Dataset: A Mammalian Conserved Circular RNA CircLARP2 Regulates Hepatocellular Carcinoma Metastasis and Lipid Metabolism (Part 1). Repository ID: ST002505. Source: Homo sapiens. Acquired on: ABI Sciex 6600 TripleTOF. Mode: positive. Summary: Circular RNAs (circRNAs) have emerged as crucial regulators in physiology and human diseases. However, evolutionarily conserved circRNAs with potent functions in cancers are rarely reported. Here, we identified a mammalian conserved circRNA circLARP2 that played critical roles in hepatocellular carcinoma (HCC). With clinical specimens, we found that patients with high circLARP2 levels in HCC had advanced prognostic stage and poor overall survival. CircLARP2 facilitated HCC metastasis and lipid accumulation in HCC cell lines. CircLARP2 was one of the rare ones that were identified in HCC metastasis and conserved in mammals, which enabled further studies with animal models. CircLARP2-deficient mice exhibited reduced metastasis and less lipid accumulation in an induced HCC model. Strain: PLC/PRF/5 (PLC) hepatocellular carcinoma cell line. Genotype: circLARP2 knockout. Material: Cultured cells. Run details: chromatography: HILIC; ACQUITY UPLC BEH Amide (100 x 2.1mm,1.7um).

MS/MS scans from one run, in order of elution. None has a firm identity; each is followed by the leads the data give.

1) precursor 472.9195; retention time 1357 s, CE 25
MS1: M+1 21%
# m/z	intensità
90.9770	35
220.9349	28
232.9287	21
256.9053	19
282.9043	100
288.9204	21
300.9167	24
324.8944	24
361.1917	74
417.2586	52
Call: Likely inorganic or metal-containing ion.

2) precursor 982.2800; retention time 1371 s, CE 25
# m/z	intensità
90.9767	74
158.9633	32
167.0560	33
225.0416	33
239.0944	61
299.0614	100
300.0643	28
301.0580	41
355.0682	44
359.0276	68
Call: Likely siloxane background ion.

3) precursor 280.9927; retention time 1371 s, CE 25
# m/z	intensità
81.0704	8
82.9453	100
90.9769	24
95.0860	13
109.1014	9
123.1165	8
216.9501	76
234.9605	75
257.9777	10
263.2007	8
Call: Formula: undetermined. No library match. The spectrum may be mixed.

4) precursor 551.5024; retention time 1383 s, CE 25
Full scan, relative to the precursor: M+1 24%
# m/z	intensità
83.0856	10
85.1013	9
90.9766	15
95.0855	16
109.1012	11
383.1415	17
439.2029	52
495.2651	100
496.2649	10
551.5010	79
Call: Ion formula probably C35H67O4+. Much of the strong signal is not assigned to this ion.

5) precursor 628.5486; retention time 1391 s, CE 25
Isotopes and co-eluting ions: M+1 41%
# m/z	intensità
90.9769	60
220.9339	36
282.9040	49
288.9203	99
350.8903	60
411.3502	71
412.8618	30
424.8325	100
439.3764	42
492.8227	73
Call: Composition C37H74NO6+; not identified further. Much of the strong signal is not assigned to this ion.

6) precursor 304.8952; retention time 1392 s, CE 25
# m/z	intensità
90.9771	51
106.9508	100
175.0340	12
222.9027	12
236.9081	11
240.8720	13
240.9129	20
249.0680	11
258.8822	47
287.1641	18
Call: Likely inorganic or metal-containing ion.

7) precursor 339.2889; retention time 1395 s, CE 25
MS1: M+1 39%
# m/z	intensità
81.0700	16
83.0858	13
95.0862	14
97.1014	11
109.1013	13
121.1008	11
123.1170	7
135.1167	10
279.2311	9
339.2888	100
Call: Composition C21H39O3+; not identified further. Class: Glycerolipids.
Fragment ions: 81.0700: C6H9+ | 83.0858: C6H11+ | 95.0862: C7H11+ | 97.1014: C7H13+ | 109.1013: C8H13+ | 121.1008: C9H13+ | 123.1170: C9H15+ | 135.1167: C10H15+ | 279.2311: C18H31O2+ (C3H8O lost) | 339.2888: C21H39O3+ (precursor)

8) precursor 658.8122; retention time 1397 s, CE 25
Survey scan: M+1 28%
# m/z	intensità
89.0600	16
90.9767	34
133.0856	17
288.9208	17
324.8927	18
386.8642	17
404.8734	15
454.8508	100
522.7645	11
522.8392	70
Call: Likely inorganic or metal-containing ion.

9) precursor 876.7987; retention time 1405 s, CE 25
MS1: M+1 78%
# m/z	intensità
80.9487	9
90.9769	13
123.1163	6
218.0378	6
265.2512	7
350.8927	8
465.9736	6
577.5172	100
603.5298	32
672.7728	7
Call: Composition C55H106NO6+; not identified further.

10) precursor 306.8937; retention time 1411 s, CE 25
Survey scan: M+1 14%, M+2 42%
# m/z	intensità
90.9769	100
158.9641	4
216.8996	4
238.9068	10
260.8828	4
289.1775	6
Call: Likely inorganic or metal-containing ion.

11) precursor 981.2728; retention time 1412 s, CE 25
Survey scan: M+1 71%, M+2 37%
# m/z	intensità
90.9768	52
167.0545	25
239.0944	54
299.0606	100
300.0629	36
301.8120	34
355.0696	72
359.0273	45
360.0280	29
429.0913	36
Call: Likely siloxane background ion.

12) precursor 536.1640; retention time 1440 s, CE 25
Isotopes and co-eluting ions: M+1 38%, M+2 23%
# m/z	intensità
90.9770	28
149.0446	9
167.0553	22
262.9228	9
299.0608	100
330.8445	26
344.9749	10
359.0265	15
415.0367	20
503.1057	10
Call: Likely siloxane background ion.
